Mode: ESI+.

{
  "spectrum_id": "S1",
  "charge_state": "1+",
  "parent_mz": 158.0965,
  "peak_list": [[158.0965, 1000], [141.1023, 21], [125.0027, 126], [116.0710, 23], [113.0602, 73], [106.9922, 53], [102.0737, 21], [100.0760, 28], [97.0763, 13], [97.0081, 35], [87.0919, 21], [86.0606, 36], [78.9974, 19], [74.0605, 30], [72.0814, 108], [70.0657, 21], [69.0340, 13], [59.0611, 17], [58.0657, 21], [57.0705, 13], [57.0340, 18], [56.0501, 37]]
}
Best ion formula, uncertain: C11H12N+. Possibly formed in the source. RT = 986 s

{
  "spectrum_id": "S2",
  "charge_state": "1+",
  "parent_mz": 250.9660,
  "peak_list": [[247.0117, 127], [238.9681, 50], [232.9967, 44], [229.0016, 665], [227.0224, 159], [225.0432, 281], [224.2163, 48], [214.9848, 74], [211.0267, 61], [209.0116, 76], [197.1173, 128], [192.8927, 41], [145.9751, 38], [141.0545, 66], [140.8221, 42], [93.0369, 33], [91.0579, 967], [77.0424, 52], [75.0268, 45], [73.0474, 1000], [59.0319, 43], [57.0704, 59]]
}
Reads as metal adduct ion. RT = 1047 s

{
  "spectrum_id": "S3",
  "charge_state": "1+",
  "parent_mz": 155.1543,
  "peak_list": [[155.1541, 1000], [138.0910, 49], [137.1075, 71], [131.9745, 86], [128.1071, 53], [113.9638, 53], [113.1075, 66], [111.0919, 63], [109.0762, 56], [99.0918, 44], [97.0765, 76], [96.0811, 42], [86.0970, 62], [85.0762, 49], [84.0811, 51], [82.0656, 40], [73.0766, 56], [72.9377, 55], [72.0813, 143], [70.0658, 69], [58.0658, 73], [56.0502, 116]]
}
Ion C9H19N2+, likely [M+H]+ of C9H18N2; structure open. RT = 985 s.
Ranked candidates for C9H18N2 [M+H]+: 2-ethyl-3-propyl-3,4-dihydro-2H-pyrrol-5-amine, CCCC1CC(N)=NC1CC: 5% | 1,3-dipropyl-2H-imidazole, CCCN1C=CN(CCC)C1: 4% | 2,5-dimethyl-1-prop-2-enylpiperazine, C=CCN1CC(C)NCC1C: 4% | none of these: 87%
Peaks: 56.0502: C3H6N+ | 58.0658: C3H8N+ | 70.0658: C4H8N+ | 72.0813: C4H10N+ | 73.0766: C3H9N2+ | 82.0656: C5H8N+ | 84.0811: C5H10N+ | 85.0762: C4H9N2+ | 86.0970: C5H12N+ | 96.0811: C6H10N+ | 97.0765: C5H9N2+ | 99.0918: C5H11N2+ | 111.0919: C6H11N2+ | 113.1075: C6H13N2+ | 155.1541: C9H19N2+ precursor

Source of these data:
Organism: Oscillatoria acuminata PCC 6304
Mass spectrometer: Q Exactive HF
Study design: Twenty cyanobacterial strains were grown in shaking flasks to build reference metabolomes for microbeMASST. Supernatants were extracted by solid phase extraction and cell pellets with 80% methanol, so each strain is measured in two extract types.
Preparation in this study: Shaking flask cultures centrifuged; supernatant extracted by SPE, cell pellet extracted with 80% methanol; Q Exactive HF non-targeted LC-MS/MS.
Sample: extract: solid phase extraction; material: culture supernatant; setting: shaking flask culture
Project: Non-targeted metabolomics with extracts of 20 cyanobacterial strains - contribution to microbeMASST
